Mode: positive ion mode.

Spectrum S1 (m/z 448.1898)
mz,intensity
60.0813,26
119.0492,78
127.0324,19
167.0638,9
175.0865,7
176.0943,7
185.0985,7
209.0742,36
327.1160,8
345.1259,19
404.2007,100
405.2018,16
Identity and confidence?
Neutral losses: CO2 to 404.2007. Ranked ion formulas (unconfirmed): C22H30N3O5S+ (88% of fragment height). The first would be C22H29N3O5S as [M+H]+. If C22H30N3O5S+: fragment formulas: 404.2007 C21H30N3O3S+, 345.1259 C18H21N2O3S+, 327.1160 C18H19N2O2S+, 209.0742 C10H13N2OS+, 175.0865 C10H11N2O+, 167.0638 C8H11N2S+, 127.0324 C5H7N2S+, 119.0492 C8H7O+, 60.0813 C3H10N+. tR 201 s.

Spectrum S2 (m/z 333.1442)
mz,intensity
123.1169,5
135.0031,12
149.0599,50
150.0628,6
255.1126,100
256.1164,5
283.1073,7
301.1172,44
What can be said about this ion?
C17H21N2O5+; most likely C17H20N2O5 as [M+H]+. No structure assigned. tR 210 s.
Peaks: m/z 123.1169 C9H15+; m/z 135.0031 C2H3N2O5+; m/z 149.0599 C9H9O2+; m/z 255.1126 C15H15N2O2+; m/z 283.1073 C16H15N2O3+; m/z 301.1172 C16H17N2O4+

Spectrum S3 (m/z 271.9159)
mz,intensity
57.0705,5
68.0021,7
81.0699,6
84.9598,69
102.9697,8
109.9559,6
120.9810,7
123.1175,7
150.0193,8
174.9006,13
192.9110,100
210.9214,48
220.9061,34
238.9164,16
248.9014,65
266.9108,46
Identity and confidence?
Likely inorganic or metal-containing ion. tR 205 s.

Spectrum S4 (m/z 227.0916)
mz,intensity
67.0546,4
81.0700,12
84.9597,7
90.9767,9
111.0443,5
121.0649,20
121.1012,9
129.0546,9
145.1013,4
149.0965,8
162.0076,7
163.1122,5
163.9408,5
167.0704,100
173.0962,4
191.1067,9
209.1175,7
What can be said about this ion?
C11H15O5+; most likely C11H14O5 as [M+H]+. No structure assigned. tR 204 s.
Peaks: m/z 67.0546 C5H7+; m/z 81.0700 C6H9+; m/z 111.0443 C6H7O2+; m/z 121.0649 C8H9O+; m/z 121.1012 C9H13+; m/z 129.0546 C6H9O3+; m/z 149.0965 C10H13O+; m/z 167.0704 C9H11O3+

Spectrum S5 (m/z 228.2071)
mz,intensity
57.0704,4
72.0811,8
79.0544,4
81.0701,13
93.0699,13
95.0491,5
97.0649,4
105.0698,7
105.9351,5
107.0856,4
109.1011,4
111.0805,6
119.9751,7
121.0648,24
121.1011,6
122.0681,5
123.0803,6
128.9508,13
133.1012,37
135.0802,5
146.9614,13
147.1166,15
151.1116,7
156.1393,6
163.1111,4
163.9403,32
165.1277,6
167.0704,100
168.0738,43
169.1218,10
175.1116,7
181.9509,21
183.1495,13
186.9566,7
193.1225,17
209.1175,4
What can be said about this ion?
Tentative composition C12H26N3O+. This scan alone may not settle the call. Some main peaks are unassigned, so the spectrum may be mixed. tR 202 s.

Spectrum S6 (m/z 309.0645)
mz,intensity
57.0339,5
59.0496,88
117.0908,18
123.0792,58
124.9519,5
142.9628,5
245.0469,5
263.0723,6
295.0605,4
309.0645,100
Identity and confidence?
Low-mass fragments fit 117.0908 C6H13O2+, 59.0496 C3H7O+, 57.0339 C3H5O+. Ranked ion formulas (unconfirmed): C12H13N4O4S+ (77% of fragment height). tR 209 s.

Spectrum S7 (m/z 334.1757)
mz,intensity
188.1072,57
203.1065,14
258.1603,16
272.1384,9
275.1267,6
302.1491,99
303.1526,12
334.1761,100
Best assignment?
Tentative composition C17H24N3O4+. Another ion of the same compound would help confirm this. tR 200 s.
Peaks: m/z 188.1072 C12H14NO+; m/z 203.1065 C13H15O2+; m/z 258.1603 C15H20N3O+; m/z 302.1491 C16H20N3O3+; m/z 334.1761 C17H24N3O4+ precursor

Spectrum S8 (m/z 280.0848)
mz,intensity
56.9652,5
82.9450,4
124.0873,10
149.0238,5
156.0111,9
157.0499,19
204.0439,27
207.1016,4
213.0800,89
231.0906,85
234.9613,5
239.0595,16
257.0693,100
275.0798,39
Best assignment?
Low-mass fragments fit 157.0499 C7H9O4+, 124.0873 C6H10N3+. tR 208 s.

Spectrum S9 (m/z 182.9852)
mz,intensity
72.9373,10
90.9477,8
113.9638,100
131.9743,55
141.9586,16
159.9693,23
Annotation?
Likely inorganic or metal-containing ion. tR 206 s.

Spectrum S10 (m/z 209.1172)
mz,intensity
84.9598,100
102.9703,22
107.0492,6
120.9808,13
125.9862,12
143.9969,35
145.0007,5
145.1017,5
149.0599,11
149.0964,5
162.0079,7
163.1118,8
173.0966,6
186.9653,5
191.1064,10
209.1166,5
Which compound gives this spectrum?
Composition C12H17O3+; not identified further. This scan alone may not settle the call. Some main peaks are unassigned, so the spectrum may be mixed. tR 204 s.

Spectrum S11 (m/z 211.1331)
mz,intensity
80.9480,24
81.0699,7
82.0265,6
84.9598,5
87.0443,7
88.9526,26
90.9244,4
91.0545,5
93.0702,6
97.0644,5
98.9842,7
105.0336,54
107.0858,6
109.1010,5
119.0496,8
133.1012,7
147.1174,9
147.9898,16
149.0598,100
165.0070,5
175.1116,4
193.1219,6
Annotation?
C12H19O3+; most likely C12H18O3 as [M+H]+. No structure assigned. tR 203 s.
Peaks: m/z 81.0699 C6H9+; m/z 87.0443 C4H7O2+; m/z 91.0545 C7H7+; m/z 93.0702 C7H9+; m/z 97.0644 C6H9O+; m/z 105.0336 C7H5O+; m/z 107.0858 C8H11+; m/z 109.1010 C8H13+; m/z 133.1012 C10H13+; m/z 147.1174 C11H15+; m/z 149.0598 C9H9O2+; m/z 175.1116 C12H15O+; m/z 193.1219 C12H17O2+

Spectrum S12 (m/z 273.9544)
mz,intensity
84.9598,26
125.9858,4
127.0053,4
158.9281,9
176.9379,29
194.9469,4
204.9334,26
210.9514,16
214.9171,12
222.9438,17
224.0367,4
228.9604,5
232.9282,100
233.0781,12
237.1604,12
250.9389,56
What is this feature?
Likely inorganic or metal-containing ion. tR 208 s.

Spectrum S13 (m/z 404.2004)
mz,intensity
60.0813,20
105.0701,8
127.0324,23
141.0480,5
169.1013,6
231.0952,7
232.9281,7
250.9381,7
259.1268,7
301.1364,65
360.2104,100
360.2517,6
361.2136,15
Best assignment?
Neutral losses: CO2 to 360.2104. Low-mass fragments fit 169.1013 C13H13+, 105.0701 C8H9+, 60.0813 C3H10N+. Ranked ion formulas (unconfirmed): C21H30N3O3S+ (72% of fragment height). tR 204 s.

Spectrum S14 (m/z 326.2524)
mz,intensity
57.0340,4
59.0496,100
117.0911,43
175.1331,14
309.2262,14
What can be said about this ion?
Likely PPG (5), CC(O)COC(C)COC(C)COC(C)COC(C)CO (C15H32O6, [M+NH4]+). Class: Organooxygen compounds. tR 206 s.
Peaks: m/z 57.0340 C3H5O+; m/z 59.0496 C3H7O+; m/z 117.0911 C6H13O2+; m/z 175.1331 C9H19O3+; m/z 309.2262 C15H33O6+
Chance of each structure for C15H32O6 [M+NH4]+: PPG (5), CC(O)COC(C)COC(C)COC(C)COC(C)CO, p=70%; OCCCOCCCOCCCOCCCOCCCO, p=9%; CC(O)COCC(C)OC(C)COCC(C)OC(C)CO, p=3%; other, p=18%

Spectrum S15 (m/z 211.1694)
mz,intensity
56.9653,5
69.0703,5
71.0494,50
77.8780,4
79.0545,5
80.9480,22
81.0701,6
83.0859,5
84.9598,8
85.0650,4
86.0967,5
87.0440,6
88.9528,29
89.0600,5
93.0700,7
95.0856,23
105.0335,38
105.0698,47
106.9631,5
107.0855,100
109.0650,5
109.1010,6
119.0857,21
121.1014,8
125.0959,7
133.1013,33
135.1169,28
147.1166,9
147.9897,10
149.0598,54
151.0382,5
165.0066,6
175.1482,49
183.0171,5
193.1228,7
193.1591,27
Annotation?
C13H23O2+; most likely C13H22O2 as [M+H]+. No structure assigned. tR 210 s.
Peaks: m/z 69.0703 C5H9+; m/z 71.0494 C4H7O+; m/z 79.0545 C6H7+; m/z 81.0701 C6H9+; m/z 83.0859 C6H11+; m/z 85.0650 C5H9O+; m/z 87.0440 C4H7O2+; m/z 93.0700 C7H9+; m/z 95.0856 C7H11+; m/z 105.0698 C8H9+; m/z 107.0855 C8H11+; m/z 109.0650 C7H9O+; m/z 109.1010 C8H13+; m/z 121.1014 C9H13+; m/z 125.0959 C8H13O+; m/z 133.1013 C10H13+; m/z 135.1169 C10H15+; m/z 147.1166 C11H15+; m/z 175.1482 C13H19+; m/z 193.1591 C13H21O+
Chance of each structure for C13H22O2 [M+H]+: C=C1CCC(O)C(C)(C)C1CCC(C)=O, p=7%; CC(=O)CCC=C(C)CCC(=O)C(C)C (in silico), p=6%; 4-(4-hydroxy-2,6,6-trimethylcyclohexen-1-yl)butan-2-one, CC(=O)CCC1=C(C)CC(O)CC1(C)C, p=4%; other, p=83%

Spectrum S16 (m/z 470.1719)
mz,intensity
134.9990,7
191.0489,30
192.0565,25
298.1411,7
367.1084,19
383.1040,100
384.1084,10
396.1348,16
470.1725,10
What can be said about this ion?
Ranked ion formulas (unconfirmed): C22H29N3NaO5S+ (79% of fragment height). tR 201 s.
